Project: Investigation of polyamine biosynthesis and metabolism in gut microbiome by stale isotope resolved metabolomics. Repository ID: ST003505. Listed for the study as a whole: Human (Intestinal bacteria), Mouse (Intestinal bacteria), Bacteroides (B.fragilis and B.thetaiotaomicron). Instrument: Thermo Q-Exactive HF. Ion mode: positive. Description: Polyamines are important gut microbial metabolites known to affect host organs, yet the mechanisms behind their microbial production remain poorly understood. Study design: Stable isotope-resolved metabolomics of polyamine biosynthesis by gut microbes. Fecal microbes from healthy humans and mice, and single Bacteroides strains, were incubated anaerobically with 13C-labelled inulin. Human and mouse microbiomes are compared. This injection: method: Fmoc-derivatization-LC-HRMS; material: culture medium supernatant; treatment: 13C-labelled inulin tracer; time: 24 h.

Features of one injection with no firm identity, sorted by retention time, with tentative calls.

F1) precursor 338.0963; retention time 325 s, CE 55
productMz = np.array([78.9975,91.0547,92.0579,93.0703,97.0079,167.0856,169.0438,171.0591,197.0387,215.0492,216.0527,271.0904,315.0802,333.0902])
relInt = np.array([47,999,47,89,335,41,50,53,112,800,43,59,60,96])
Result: Low-mass fragments fit 93.0703 C7H9+, 91.0547 C7H7+.

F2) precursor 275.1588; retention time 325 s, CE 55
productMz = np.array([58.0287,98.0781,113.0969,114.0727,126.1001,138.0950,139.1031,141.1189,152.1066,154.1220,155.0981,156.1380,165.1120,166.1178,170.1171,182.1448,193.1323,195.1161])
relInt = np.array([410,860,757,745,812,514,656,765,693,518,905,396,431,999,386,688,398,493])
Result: Low-mass fragments fit 58.0287 C2H4NO+.

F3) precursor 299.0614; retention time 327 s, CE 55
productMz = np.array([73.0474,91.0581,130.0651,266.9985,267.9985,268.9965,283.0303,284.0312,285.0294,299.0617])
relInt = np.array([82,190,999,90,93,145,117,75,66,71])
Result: Ranked ion formulas (unconfirmed): C13H16ClN2O2S+ 0.19; C12H16N2O3PS+ 0.15. Low-mass fragments fit 130.0651 C9H8N+.

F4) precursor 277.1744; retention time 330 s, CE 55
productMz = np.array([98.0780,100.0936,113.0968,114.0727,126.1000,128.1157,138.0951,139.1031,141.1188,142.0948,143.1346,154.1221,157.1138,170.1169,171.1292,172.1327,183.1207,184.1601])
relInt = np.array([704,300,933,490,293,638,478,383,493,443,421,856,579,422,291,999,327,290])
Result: Not annotated.

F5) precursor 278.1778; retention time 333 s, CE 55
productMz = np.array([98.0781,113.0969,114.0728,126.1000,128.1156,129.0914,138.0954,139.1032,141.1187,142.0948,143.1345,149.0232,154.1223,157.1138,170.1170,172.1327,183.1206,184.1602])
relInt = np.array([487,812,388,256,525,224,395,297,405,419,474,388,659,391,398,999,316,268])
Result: Low-mass fragments fit 129.0914 C7H13O2+.

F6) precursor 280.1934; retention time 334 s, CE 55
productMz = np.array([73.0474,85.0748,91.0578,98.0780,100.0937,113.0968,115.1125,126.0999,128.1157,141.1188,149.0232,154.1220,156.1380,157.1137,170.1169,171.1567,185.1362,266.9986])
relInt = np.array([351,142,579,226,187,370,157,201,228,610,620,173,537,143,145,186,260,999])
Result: Unassigned.

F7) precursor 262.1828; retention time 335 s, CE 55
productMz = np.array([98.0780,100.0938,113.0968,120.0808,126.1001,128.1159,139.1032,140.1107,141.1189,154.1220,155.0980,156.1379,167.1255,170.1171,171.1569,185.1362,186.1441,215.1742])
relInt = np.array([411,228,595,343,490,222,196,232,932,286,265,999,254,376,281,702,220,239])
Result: No confident match or formula.

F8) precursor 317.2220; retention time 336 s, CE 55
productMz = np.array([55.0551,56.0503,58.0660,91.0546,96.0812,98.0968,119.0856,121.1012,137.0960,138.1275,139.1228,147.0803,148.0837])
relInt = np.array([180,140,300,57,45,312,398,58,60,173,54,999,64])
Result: Ranked ion formulas (unconfirmed): C19H29N2O2+ 0.69. Top candidate: [M+H]+ of C19H28N2O2. Assuming C19H29N2O2+: peaks explained: 147.0803 C10H11O+, 139.1228 C8H15N2+, 138.1275 C9H16N+, 137.0960 C9H13O+, 121.1012 C9H13+, 119.0856 C9H11+, 98.0968 C6H12N+, 96.0812 C6H10N+, 91.0546 C7H7+, 58.0660 C3H8N+, 56.0503 C3H6N+, 55.0551 C4H7+.

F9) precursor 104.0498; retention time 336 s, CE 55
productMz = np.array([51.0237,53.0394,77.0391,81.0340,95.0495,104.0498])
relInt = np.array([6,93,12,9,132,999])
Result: The ion is C7H6N+.

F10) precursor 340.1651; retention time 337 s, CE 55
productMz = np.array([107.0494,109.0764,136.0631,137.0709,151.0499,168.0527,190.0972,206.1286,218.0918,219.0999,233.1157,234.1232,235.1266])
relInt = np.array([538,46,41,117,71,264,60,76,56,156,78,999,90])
ion = ["C7H7O+","C6H9N2+","","C7H9N2O+","C7H7N2O2+","C7H8N2O3+•","C10H12N3O+","C11H16N3O+","C11H12N3O2+","C11H13N3O2+•","","C12H16N3O2+",""]
Result: Ion C19H22N3O3+, likely [M+H]+ of C19H21N3O3; structure open. Confidence 0.79.

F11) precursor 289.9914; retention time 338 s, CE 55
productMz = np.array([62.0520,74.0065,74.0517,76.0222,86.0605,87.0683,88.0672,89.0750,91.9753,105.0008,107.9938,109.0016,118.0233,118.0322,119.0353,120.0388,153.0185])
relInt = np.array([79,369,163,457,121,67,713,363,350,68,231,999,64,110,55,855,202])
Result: Low-mass fragments fit 86.0605 C4H8NO+.

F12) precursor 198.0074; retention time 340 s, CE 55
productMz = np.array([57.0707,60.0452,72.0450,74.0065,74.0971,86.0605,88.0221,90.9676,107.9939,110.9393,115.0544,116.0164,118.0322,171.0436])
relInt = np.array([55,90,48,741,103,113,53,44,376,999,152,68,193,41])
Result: Not annotated.

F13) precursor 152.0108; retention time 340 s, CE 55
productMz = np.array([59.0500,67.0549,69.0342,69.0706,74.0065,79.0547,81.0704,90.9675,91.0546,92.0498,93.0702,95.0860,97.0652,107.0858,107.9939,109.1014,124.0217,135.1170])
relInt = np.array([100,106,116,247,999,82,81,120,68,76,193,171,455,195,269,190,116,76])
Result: No confident match or formula.

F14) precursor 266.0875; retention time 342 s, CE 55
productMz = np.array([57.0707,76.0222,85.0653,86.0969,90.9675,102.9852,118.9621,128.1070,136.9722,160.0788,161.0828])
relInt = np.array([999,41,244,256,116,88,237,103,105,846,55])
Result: Unassigned.

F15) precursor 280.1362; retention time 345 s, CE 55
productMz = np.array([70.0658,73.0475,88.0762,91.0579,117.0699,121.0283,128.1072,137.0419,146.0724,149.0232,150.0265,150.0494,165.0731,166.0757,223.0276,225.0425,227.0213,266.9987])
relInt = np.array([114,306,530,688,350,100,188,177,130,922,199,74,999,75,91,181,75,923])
ion = ["C4H8N+","","C4H10NO+ (piece *N1CCOCC1)","C4H11S+","C9H9+","C7H5O2+","C7H14NO+ (piece *C(C)(C)N1CCOCC1)","C8H9S+","C10H10O+•","","","","C10H13S+","","","","",""]
Result: [M+H]+ of C15H21NO2S, probably 2-Methyl-4'-(methylthio)-2-morpholinopropiophenone, CSc1ccc(C(=O)C(C)(C)N2CCOCC2)cc1. Confidence 0.80.
Ranked candidates for C15H21NO2S [M+H]+: 2-Methyl-4'-(methylthio)-2-morpholinopropiophenone, CSc1ccc(C(=O)C(C)(C)N2CCOCC2)cc1, p=0.80; something else, p=0.20
